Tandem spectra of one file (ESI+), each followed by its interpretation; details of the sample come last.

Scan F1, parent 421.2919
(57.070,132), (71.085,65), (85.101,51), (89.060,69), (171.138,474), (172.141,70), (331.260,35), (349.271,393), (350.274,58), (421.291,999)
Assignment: Tentative formulas, best first: C23H42NaO5+ (score 0.10, explains 82%). By mass alone: 171.138 C10H19O2+, 89.060 C4H9O2+, 85.101 C6H13+, 71.085 C5H11+, 57.070 C4H9+. tR 8.4 min.

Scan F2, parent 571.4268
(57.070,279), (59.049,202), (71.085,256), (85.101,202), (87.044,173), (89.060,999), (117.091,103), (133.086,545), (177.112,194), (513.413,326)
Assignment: By mass alone: 133.086 C6H13O3+, 117.091 C6H13O2+, 89.060 C4H9O2+, 87.044 C4H7O2+, 85.101 C6H13+, 71.085 C5H11+, 59.049 C3H7O+, 57.070 C4H9+. tR 9.3 min.

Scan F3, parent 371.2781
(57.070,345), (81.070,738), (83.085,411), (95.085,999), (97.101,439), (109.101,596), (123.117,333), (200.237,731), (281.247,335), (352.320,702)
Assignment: Best ion formula, uncertain: C21H39O5+. tR 7.7 min.
Peak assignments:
- 57.070: C4H9+
- 81.070: C6H9+
- 83.085: C6H11+
- 95.085: C7H11+
- 97.101: C7H13+
- 109.101: C8H13+
- 123.117: C9H15+
- 281.247: C18H33O2+ (C3H6O3 lost)

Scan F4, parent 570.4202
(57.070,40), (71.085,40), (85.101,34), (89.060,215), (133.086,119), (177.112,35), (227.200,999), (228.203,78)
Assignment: [M+NH4]+ of C28H56O10; probably CCCCCCCCCCCC(=O)OCCOCCOCCOCCOCCOCCOCCOCCO or a near isomer. tR 6.9 min.
Structure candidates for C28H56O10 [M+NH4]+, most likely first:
- 76% CCCCCCCCCCCC(=O)OCCOCCOCCOCCOCCOCCOCCOCCO
- 24% not listed
Peak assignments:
- 89.060: C4H9O2+
- 133.086: C6H13O3+
- 227.200: C14H27O2+

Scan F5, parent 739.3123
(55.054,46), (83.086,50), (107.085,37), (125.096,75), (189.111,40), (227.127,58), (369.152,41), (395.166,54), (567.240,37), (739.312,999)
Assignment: Tentative formulas, best first: C34H52NaO16+ (score 0.10, explains 96%). By mass alone: 125.096 C8H13O+, 107.085 C8H11+, 83.086 C6H11+, 55.054 C4H7+. tR 6.2 min.

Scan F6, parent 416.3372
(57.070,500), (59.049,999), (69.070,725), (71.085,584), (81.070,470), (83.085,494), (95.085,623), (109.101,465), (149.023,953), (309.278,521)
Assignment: By mass alone: 109.101 C8H13+, 95.085 C7H11+, 83.085 C6H11+, 81.070 C6H9+, 71.085 C5H11+, 69.070 C5H9+, 59.049 C3H7O+, 57.070 C4H9+. tR 8.4 min.

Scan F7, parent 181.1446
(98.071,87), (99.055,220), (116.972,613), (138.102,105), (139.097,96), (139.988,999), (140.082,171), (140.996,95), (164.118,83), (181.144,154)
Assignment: Best ion formula, uncertain: C9H17N4+. This spectrum alone may not be enough to confirm it. Some main peaks are unassigned, so the spectrum may be mixed. tR 10.2 min.

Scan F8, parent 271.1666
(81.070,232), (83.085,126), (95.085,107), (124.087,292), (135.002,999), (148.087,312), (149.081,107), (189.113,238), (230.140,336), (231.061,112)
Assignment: By mass alone: 148.087 C8H10N3+, 124.087 C6H10N3+, 95.085 C7H11+, 83.085 C6H11+, 81.070 C6H9+. tR 11.0 min.

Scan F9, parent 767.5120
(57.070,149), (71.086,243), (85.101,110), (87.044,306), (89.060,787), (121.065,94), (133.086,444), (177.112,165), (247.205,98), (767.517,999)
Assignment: By mass alone: 133.086 C6H13O3+, 121.065 C8H9O+, 89.060 C4H9O2+, 87.044 C4H7O2+, 85.101 C6H13+, 71.086 C5H11+, 57.070 C4H9+. tR 6.8 min.

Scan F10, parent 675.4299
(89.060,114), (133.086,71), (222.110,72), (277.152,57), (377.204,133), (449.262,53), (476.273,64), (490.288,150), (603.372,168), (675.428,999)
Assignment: Likely formula C34H60N4O8 ([M+Na]+, ion C34H60N4NaO8+). A better scan would help confirm this. tR 7.8 min.
Structure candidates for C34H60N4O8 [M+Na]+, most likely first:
- 5% CC(C)CC1NC(=O)C(C(C)C)NC(=O)C(C(C)C)OC(=O)C(CC(C)C)N(C)C(=O)C(C(C)C)NC(=O)C(CC(C)C)OC1=O
- 4% Sporidesmolide II, CCC(C)C1N=C(O)C(C(C)C)OC(=O)C(CC(C)C)N(C)C(=O)C(C(C)C)N=C(O)C(C(C)C)OC(=O)C(CC(C)C)N=C1O
- 3% CC(C)CC1C(=O)OC(C(C)C)C(=O)NC(C(C)C)C(=O)N(C)C(CC(C)C)C(=O)OC(C(C)C)C(=O)NC(C(C)C)C(=O)N1C (in silico)
- 88% not listed
Peak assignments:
- 222.110: C10H17NNaO3+
- 277.152: C13H22N2NaO3+
- 476.273: C23H39N3NaO6+
- 490.288: C24H41N3NaO6+
- 603.372: C30H52N4NaO7+ (C4H8O lost)
- 675.428: C34H60N4NaO8+ precursor

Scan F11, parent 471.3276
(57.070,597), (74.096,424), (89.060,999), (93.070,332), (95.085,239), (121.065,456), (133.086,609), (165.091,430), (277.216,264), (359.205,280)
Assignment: By mass alone: 165.091 C10H13O2+, 133.086 C6H13O3+, 121.065 C8H9O+, 95.085 C7H11+, 93.070 C7H9+, 89.060 C4H9O2+, 74.096 C4H12N+, 57.070 C4H9+. tR 6.7 min.

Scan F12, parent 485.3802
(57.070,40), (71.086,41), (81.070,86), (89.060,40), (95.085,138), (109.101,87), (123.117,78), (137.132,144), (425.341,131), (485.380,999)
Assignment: By mass alone: 137.132 C10H17+, 123.117 C9H15+, 109.101 C8H13+, 95.085 C7H11+, 89.060 C4H9O2+, 81.070 C6H9+, 71.086 C5H11+, 57.070 C4H9+. tR 8.4 min.

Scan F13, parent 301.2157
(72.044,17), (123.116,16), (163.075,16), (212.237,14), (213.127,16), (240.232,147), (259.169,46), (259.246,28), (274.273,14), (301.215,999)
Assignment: Composition C20H29O2+; not identified further. tR 6.6 min.

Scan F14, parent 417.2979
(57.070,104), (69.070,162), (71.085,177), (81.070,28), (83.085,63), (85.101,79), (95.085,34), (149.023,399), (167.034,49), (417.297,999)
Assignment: Tentative formulas, best first: C26H41O4+ (score 0.41, explains 93%). By mass alone: 95.085 C7H11+, 85.101 C6H13+, 83.085 C6H11+, 81.070 C6H9+, 71.085 C5H11+, 69.070 C5H9+, 57.070 C4H9+. tR 8.0 min.

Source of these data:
Source given for the study: built environment
Acquired on: Q Exactive
Preparation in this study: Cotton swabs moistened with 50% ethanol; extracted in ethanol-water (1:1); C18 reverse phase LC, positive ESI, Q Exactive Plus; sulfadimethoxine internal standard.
Method: C18 positive ESI Q Exactive Plus
Surface location: elevatorFloor
Material: cloth surface swab
Extract: 50% ethanol
Setting: research building
Title: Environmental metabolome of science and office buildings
Keywords: built environment
